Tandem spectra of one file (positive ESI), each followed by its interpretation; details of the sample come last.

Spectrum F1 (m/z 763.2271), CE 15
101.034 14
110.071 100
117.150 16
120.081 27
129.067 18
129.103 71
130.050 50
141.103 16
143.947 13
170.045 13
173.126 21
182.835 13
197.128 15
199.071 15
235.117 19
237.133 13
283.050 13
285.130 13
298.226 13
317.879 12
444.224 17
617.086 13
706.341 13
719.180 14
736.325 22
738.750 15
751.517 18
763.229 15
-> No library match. No confident formula. Low-mass fragments fit 141.103 C7H13N2O+, 130.050 C5H8NO3+, 129.103 C6H13N2O+, 120.081 C8H10N+, 110.071 C5H8N3+. Commonly read as 120.081 (phenylalanine immonium), 110.071 (histidine immonium), though other structures fit. The spectrum may be mixed. Observed at 832 s.

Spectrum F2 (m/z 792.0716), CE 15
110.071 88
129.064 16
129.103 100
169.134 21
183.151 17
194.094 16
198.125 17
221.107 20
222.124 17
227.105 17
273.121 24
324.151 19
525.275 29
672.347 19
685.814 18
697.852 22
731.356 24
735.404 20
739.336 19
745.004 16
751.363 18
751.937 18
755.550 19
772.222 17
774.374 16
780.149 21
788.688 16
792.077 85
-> Likely multiply charged ion. Another ion of the same compound would help confirm this. Confidence 0.90. The spectrum may be mixed. Observed at 836 s.

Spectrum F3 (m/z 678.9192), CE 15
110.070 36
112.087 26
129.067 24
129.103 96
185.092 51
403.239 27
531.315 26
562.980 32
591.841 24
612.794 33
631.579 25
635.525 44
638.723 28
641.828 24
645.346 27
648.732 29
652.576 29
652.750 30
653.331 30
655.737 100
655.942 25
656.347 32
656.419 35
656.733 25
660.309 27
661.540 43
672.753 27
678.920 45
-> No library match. No confident formula. Low-mass fragments fit 129.103 C6H13N2O+, 112.087 C5H10N3+. The spectrum may be mixed. Observed at 828 s.

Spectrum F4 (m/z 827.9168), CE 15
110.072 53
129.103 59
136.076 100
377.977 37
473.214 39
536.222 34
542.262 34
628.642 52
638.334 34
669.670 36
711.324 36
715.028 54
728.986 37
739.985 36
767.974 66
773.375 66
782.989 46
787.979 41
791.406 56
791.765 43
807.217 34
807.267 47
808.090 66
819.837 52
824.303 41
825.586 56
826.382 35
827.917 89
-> Likely multiply charged ion. Another ion of the same compound would help confirm this. Confidence 0.90. The spectrum may be mixed. Observed at 777 s.

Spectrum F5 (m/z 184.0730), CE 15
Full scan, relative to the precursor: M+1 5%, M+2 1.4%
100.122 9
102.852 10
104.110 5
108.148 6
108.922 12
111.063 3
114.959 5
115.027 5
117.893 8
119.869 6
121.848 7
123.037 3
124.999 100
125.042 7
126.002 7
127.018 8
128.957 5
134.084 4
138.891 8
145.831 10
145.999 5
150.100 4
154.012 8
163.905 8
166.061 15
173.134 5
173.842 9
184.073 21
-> Ion formula probably C5H15NO4P+. Class: Organic phosphoric acids and derivatives. Confidence 0.71. Observed at 781 s.
Annotated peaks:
184.073 precursor
124.999 C2H6O4P+ (loss of C3H9N)
Structure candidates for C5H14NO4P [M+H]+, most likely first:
Phosphocholine, C[N+](C)(C)CCOP(=O)([O-])O, p=18%
something else, p=82%

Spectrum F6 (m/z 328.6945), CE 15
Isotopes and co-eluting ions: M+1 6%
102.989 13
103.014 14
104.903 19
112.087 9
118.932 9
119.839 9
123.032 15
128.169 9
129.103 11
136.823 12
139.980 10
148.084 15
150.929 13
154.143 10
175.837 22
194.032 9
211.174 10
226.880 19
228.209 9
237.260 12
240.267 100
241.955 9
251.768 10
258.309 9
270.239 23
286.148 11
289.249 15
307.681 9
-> Likely multiply charged ion. Another ion of the same compound would help confirm this. Confidence 0.90. Observed at 797 s.

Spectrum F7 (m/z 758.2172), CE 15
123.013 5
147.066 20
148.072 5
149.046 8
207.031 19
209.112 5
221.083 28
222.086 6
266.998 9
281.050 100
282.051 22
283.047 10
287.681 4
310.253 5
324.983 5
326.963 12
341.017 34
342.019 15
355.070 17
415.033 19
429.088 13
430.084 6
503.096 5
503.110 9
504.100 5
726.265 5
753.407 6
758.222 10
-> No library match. No confident formula. Low-mass fragments fit 149.046 C6H5N4O+, 147.066 C7H7N4+. The spectrum may be mixed. Observed at 802 s.

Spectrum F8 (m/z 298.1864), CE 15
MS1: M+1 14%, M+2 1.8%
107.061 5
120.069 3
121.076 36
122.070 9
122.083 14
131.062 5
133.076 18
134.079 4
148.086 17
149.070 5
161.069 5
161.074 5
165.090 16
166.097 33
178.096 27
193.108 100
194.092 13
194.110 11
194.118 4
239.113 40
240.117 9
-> Likely formula C13H24N5O3 ([M]+, ion C13H24N5O3+). Confidence 0.71. Observed at 830 s.
Annotated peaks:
239.113 C10H15N4O3+ (loss of C3H9N)
194.118 C11H16NO2+
194.092 C9H12N3O2+
193.108 C9H13N4O+
166.097 C8H12N3O+
165.090 C8H11N3O+•
133.076 C8H9N2+
122.083 C7H10N2+•
122.070 C6H8N3+
121.076 C7H9N2+
107.061 C6H7N2+
Structure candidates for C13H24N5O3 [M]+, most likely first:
Diphthamide, C[N+](C)(C)C(CCc1nc(CC(N)C(=O)O)c[nH]1)C(N)=O, p=29%
something else, p=71%

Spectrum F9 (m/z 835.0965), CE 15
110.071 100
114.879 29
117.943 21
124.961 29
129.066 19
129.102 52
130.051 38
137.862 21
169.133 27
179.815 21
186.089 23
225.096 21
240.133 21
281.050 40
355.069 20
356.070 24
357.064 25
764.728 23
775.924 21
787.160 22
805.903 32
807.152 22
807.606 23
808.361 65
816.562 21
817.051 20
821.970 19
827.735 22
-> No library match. No confident formula. Low-mass fragments fit 129.066 C5H9N2O2+, 110.071 C5H8N3+. Commonly read as 110.071 (histidine immonium), though other structures fit. The spectrum may be mixed. Observed at 835 s.

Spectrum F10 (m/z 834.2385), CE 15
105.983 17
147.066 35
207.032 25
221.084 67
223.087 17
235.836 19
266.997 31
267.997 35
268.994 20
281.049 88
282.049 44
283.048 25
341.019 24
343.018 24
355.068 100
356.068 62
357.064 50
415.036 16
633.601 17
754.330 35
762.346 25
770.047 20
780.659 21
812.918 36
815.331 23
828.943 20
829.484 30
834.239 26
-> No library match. No confident formula. Low-mass fragments fit 147.066 C6H11O4+. The spectrum may be mixed. Observed at 767 s.

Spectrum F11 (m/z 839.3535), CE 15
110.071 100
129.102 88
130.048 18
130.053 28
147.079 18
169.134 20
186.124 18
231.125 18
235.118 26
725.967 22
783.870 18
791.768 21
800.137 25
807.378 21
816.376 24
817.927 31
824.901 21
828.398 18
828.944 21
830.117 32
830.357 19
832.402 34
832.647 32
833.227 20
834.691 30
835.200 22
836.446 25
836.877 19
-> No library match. No confident formula. Low-mass fragments fit 129.102 C6H13N2O+, 110.071 C5H8N3+. Commonly read as 110.071 (histidine immonium), though other structures fit. The spectrum may be mixed. Observed at 833 s.

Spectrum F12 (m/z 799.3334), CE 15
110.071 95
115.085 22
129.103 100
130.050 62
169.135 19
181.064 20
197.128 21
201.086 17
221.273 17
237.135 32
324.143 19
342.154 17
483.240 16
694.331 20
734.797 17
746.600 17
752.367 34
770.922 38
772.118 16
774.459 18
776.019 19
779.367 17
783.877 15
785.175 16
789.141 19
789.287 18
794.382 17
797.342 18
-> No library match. No confident formula. Low-mass fragments fit 130.050 C5H8NO3+, 129.103 C6H13N2O+, 110.071 C5H8N3+. Commonly read as 110.071 (histidine immonium), though other structures fit. The spectrum may be mixed. Observed at 832 s.

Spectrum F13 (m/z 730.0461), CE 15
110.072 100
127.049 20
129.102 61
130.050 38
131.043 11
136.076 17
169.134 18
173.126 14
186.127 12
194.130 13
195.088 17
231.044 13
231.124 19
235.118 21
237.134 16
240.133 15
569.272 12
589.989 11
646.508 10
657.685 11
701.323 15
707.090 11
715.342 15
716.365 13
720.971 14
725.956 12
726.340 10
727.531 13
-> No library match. No confident formula. Low-mass fragments fit 169.134 C9H17N2O+, 136.076 C8H10NO+, 130.050 C5H8NO3+. Commonly read as 136.076 (tyrosine immonium), though other structures fit. The spectrum may be mixed. Observed at 833 s.

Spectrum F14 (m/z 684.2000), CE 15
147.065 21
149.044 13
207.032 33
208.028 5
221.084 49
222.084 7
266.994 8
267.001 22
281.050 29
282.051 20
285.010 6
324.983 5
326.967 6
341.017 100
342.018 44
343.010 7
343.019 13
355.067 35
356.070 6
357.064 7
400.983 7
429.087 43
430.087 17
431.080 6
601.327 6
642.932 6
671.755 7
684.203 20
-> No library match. No confident formula. Low-mass fragments fit 149.044 C5H9O5+, 147.065 C6H11O4+. The spectrum may be mixed. Observed at 770 s.

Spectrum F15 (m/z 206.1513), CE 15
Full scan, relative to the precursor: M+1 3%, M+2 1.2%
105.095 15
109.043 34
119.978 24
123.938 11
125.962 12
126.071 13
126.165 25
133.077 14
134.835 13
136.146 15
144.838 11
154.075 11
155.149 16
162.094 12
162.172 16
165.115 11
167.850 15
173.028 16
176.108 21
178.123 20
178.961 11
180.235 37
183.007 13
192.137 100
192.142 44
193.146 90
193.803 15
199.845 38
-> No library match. No confident formula. Observed at 772 s.

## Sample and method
Acquired on: Waters SYNAPT G2-S
